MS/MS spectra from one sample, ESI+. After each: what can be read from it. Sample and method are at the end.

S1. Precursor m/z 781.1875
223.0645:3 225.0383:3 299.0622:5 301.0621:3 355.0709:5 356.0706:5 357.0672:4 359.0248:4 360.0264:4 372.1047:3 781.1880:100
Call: Likely siloxane background ion. Elutes at 10.5 min.

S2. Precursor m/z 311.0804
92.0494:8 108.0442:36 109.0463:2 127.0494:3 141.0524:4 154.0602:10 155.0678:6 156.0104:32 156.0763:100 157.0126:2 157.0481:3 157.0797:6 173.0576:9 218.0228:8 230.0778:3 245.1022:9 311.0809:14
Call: [M+H]+ of C12H14N4O4S, probably Sulfadimethoxine, COc1cc(NS(=O)(=O)c2ccc(N)cc2)nc(OC)n1. Elutes at 4.3 min.
Peak assignments: 92.0494: C6H6N+ (*c1ccc(N)cc1); 108.0442: C6H6NO+; 154.0602: C6H8N3O2+ (*Nc1cc(OC)nc(OC)n1); 156.0104: C6H6NO2S+ (*S(=O)(=O)c1ccc(N)cc1); 156.0763: C6H10N3O2+ (*Nc1cc(OC)nc(OC)n1); 218.0228: C6H8N3O4S+ (*S(=O)(=O)Nc1cc(OC)nc(OC)n1); 245.1022: C12H13N4O2+ (H2O2S lost); 311.0809: C12H15N4O4S+ precursor
Structure candidates for C12H14N4O4S [M+H]+, most likely first: Sulfadimethoxine, COc1cc(NS(=O)(=O)c2ccc(N)cc2)nc(OC)n1: 79%; sulphamoprine, COc1cc(OC)nc(NS(=O)(=O)c2ccc(N)cc2)n1: 9%; Sulfadoxine, COc1ncnc(NS(=O)(=O)c2ccc(N)cc2)c1OC: 5%; not listed: 7%

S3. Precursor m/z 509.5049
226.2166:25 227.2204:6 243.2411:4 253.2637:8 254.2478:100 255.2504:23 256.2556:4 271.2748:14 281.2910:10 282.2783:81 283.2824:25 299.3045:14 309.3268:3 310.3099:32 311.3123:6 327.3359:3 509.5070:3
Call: Tentatively N-[2-(tetradecanoylamino)ethyl]hexadecanamide, CCCCCCCCCCCCCCCC(=O)NCCNC(=O)CCCCCCCCCCCCC or a related isomer (C32H64N2O2, [M+H]+). Elutes at 11.2 min.
Peak assignments: 226.2166: C14H28NO+; 253.2637: C16H33N2+; 254.2478: C16H32NO+; 271.2748: C16H35N2O+; 282.2783: C18H36NO+; 299.3045: C18H39N2O+; 310.3099: C20H40NO+ (C12H25NO lost); 509.5070: C32H65N2O2+ precursor
Structure candidates for C32H64N2O2 [M+H]+, most likely first: N-[2-(tetradecanoylamino)ethyl]hexadecanamide, CCCCCCCCCCCCCCCC(=O)NCCNC(=O)CCCCCCCCCCCCC: 50%; not listed: 50%

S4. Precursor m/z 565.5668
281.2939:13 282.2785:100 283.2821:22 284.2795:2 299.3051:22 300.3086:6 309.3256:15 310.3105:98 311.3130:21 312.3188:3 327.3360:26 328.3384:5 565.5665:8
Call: [M+H]+ of C36H72N2O2; probably N-[2-(hexadecanoylamino)ethyl]octadecanamide, CCCCCCCCCCCCCCCCCC(=O)NCCNC(=O)CCCCCCCCCCCCCCC or a near isomer. Elutes at 13.1 min.
Peak assignments: 281.2939: C18H37N2+; 282.2785: C18H36NO+; 299.3051: C18H39N2O+; 309.3256: C20H41N2+; 310.3105: C20H40NO+; 327.3360: C20H43N2O+; 565.5665: C36H73N2O2+ precursor
Structure candidates for C36H72N2O2 [M+H]+, most likely first: N-[2-(hexadecanoylamino)ethyl]octadecanamide, CCCCCCCCCCCCCCCCCC(=O)NCCNC(=O)CCCCCCCCCCCCCCC: 73%; not listed: 27%

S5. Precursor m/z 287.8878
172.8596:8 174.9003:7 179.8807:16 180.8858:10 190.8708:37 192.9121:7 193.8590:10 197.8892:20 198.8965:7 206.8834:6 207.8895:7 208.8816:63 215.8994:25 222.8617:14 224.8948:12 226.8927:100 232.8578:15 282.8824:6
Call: Likely inorganic or metal-containing ion. Elutes at 13.4 min.

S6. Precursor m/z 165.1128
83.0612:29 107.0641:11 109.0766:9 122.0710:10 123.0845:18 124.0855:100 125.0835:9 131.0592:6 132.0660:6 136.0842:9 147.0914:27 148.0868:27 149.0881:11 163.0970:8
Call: The ion is C8H13N4+. A better scan would help confirm this. Elutes at 13.1 min.

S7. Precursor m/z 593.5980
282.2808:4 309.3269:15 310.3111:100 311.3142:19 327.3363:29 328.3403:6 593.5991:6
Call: [M+H]+ of C38H76N2O2; probably CCCCCCCCCCCCCCCCCC(=O)NCCNC(=O)CCCCCCCCCCCCCCCCC or a near isomer. Elutes at 11.8 min.
Peak assignments: 309.3269: C20H41N2+; 310.3111: C20H40NO+; 327.3363: C20H43N2O+; 593.5991: C38H77N2O2+ precursor
Structure candidates for C38H76N2O2 [M+H]+, most likely first: CCCCCCCCCCCCCCCCCC(=O)NCCNC(=O)CCCCCCCCCCCCCCCCC: 75%; not listed: 25%

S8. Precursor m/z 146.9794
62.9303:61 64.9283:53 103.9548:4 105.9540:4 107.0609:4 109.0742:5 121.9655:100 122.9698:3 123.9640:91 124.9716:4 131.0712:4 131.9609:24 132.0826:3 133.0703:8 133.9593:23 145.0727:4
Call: Likely inorganic or metal-containing ion. Elutes at 13.1 min.

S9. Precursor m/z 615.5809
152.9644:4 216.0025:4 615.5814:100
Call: The ion is C38H76N2NaO2+. Another ion of the same compound would help confirm this. Elutes at 11.7 min.

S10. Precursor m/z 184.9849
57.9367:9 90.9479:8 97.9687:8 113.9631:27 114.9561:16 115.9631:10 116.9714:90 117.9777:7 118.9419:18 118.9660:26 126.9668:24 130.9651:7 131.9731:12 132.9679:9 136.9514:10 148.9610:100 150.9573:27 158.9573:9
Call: Likely inorganic or metal-containing ion. Elutes at 13.3 min.

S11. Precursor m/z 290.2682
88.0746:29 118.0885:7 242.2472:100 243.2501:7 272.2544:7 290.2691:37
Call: Ion formula probably C16H36NO3+. Elutes at 5.8 min.
Peak assignments: 88.0746: C4H10NO+; 242.2472: C15H32NO+ (CH4O2 lost); 290.2691: C16H36NO3+ precursor
Structure candidates for C16H36NO3 [M]+, most likely first: dodecyl-hydroxy-bis(2-hydroxyethyl)azanium, CCCCCCCCCCCC[N+](O)(CCO)CCO: 43%; not listed: 57%

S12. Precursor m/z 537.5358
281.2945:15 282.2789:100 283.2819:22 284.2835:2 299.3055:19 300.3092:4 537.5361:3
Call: Tentatively N-[2-(hexadecanoylamino)ethyl]hexadecanamide, CCCCCCCCCCCCCCCC(=O)NCCNC(=O)CCCCCCCCCCCCCCC or a related isomer (C34H68N2O2, [M+H]+). Elutes at 11.9 min.
Peak assignments: 281.2945: C18H37N2+; 282.2789: C18H36NO+; 299.3055: C18H39N2O+; 537.5361: C34H69N2O2+ precursor
Structure candidates for C34H68N2O2 [M+H]+, most likely first: N-[2-(hexadecanoylamino)ethyl]hexadecanamide, CCCCCCCCCCCCCCCC(=O)NCCNC(=O)CCCCCCCCCCCCCCC: 68%; not listed: 32%

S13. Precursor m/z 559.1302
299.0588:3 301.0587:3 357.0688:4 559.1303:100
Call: Likely siloxane background ion. A better scan would help confirm this. Elutes at 8.9 min.

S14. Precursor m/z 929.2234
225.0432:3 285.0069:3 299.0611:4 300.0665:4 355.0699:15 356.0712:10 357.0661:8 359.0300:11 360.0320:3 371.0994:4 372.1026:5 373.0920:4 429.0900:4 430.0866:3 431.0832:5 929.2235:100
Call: Likely siloxane background ion. Elutes at 11.4 min.

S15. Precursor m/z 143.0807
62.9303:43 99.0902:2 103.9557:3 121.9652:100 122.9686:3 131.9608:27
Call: Ion formula probably C6H11N2O2+. Much of the strong signal is not assigned to this ion. Elutes at 13.1 min.

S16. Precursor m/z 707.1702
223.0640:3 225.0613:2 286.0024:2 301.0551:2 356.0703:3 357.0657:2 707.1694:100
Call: Likely siloxane background ion. A better scan would help confirm this. Elutes at 10.0 min.

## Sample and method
Instrument: maXis
This injection: method: C18 RP-UHPLC, maXis Impact HD, ESI positive; run type: blank
Study: Sytem wide MS class 2018 Food group 5 tea
Tags: tea, food, GFOP
